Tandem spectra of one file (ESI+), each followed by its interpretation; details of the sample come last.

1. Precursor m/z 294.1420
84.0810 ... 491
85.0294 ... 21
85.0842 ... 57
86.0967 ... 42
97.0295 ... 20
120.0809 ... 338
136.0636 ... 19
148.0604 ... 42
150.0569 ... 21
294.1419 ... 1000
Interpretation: Low-mass fragments fit 120.0809 C8H10N+, 86.0967 C5H12N+, 84.0810 C5H10N+. Possible markers: 120.0809 (phenylalanine immonium), 84.0810 (lysine or pipecolate immonium). RT = 0.6 min

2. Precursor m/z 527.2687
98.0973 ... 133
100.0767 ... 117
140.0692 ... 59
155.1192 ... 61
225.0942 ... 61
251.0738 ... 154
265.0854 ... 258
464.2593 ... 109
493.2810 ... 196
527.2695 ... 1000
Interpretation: Neutral losses: H2S to 493.2810. Low-mass fragments fit 98.0973 C6H12N+. RT = 1.2 min

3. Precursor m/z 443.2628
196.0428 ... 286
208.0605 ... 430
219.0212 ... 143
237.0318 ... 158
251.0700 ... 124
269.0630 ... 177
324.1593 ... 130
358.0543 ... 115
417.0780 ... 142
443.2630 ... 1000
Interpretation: Composition C22H36N4NaO4+; not identified further. Another ion of the same compound would help confirm this. RT = 1.3 min

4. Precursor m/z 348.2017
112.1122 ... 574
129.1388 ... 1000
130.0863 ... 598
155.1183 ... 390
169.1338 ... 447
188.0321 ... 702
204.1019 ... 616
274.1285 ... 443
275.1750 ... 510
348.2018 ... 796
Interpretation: Low-mass fragments fit 169.1338 C9H17N2O+, 155.1183 C8H15N2O+, 130.0863 C6H12NO2+, 129.1388 C7H17N2+, 112.1122 C7H14N+. RT = 1.5 min

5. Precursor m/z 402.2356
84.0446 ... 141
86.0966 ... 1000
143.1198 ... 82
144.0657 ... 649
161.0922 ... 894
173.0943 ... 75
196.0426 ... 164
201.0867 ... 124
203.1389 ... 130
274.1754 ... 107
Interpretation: Low-mass fragments fit 161.0922 C6H13N2O3+, 144.0657 C6H10NO3+, 86.0966 C5H12N+, 84.0446 C4H6NO+. Possible markers: 86.0966 (leucine or isoleucine immonium). RT = 1.6 min

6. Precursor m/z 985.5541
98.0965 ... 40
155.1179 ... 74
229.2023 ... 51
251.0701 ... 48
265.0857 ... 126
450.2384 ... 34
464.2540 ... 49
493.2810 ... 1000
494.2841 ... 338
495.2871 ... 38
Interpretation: Ion formula probably C56H73N8O8+. Estimated probability 0.62. RT = 2.3 min.
Fragment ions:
155.1179 C8H15N2O+
229.2023 C11H25N4O+
251.0701 C16H11O3+

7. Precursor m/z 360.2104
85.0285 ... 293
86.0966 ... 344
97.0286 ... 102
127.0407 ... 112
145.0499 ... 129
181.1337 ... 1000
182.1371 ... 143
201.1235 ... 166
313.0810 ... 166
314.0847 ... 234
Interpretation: Ion formula probably C16H30N3O6+. Estimated probability 0.59. RT = 2.3 min.
Fragment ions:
85.0285 C4H5O2+
86.0966 C5H12N+
97.0286 C5H5O2+
145.0499 C6H9O4+
181.1337 C10H17N2O+
201.1235 C9H17N2O3+

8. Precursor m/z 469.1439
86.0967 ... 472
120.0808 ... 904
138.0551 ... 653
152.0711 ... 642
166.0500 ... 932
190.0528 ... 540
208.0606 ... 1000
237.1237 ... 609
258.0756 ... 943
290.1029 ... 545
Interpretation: Probably not a sample metabolite as such: calcium adduct ion, CaC17H30N2O9Na+. Estimated probability 0.59. RT = 2.3 min

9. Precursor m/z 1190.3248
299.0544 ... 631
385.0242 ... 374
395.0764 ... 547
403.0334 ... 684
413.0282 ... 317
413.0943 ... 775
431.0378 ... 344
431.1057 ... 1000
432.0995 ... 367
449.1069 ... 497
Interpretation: Composition C54H61O30+; not identified further. What was isolated is the M+1 isotope of that ion. Estimated probability 0.94. RT = 2.9 min

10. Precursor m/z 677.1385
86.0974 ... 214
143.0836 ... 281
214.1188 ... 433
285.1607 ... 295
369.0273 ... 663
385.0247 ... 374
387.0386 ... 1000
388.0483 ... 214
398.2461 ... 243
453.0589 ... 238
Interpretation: Unassigned. RT = 3.2 min

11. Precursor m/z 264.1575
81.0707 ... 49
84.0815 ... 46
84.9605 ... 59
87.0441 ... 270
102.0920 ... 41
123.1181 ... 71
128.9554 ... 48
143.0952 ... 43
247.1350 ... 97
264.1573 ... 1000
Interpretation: Low-mass fragments fit 102.0920 C5H12NO+, 87.0441 C4H7O2+, 84.0815 C5H10N+, 81.0707 C6H9+. Possible markers: 84.0815 (lysine or pipecolate immonium). RT = 3.3 min

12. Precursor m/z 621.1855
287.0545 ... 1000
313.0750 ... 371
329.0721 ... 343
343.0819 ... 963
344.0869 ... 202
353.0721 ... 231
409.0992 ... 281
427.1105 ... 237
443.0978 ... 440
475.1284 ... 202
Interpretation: Neutral losses: C6H10O4 to 475.1284. RT = 3.4 min

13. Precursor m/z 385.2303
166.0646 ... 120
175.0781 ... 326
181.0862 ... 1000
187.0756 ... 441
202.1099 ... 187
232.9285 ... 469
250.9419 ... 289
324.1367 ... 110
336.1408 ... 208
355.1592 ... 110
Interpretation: Unknown. RT = 3.5 min

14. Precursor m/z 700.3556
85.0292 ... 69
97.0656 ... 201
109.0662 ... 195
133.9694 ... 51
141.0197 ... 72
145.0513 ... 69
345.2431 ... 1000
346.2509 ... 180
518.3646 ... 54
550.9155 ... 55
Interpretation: Low-mass fragments fit 97.0656 C6H9O+, 85.0292 C4H5O2+. RT = 3.5 min

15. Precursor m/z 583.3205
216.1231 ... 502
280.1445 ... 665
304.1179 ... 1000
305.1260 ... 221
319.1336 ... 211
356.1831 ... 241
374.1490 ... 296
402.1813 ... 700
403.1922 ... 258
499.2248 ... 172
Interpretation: Unassigned. RT = 4.4 min

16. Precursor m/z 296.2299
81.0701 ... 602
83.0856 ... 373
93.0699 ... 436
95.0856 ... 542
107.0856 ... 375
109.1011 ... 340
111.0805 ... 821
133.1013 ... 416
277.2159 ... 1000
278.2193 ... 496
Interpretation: Composition C18H31O3+; not identified further. What was isolated is the M+1 isotope of that ion. Estimated probability 0.97. RT = 5.0 min

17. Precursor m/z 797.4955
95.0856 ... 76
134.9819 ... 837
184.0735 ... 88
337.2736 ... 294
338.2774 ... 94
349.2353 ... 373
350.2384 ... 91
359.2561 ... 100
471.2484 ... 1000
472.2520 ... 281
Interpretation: Ion formula probably C36H79O14P2+. Another ion of the same compound would help confirm this. RT = 5.3 min

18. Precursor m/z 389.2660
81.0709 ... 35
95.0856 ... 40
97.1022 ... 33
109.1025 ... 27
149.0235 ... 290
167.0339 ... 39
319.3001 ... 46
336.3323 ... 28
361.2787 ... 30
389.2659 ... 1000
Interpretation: Ion formula probably C22H38NaO4+. Another ion of the same compound would help confirm this. RT = 5.6 min

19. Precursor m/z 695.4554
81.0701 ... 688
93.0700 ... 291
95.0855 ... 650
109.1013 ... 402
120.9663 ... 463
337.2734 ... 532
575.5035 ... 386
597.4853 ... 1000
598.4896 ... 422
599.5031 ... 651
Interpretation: Low-mass fragments fit 109.1013 C8H13+, 95.0855 C7H11+, 93.0700 C7H9+, 81.0701 C6H9+. RT = 5.9 min

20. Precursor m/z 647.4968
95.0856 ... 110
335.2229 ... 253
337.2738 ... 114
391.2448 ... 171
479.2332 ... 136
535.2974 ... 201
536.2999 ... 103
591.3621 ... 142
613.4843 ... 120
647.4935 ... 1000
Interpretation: Low-mass fragments fit 95.0856 C7H11+. RT = 6.4 min

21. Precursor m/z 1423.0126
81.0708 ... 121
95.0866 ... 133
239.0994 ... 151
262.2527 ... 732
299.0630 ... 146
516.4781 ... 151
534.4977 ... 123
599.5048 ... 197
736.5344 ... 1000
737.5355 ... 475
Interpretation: Low-mass fragments fit 81.0708 C6H9+. RT = 6.4 min

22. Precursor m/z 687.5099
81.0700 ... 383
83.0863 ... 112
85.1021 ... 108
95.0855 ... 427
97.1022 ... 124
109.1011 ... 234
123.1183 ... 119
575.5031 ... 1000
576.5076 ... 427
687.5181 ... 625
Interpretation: Low-mass fragments fit 109.1011 C8H13+, 95.0855 C7H11+, 85.1021 C6H13+, 83.0863 C6H11+, 81.0700 C6H9+. RT = 7.0 min

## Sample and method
Sample origin: Zea mays with Bacillus subtilis
MS platform: Q-Exactive
Preparation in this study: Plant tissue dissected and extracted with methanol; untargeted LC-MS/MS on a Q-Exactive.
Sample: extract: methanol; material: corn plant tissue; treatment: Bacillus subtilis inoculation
Dataset: Corn-Bacillus Interaction V
Tags: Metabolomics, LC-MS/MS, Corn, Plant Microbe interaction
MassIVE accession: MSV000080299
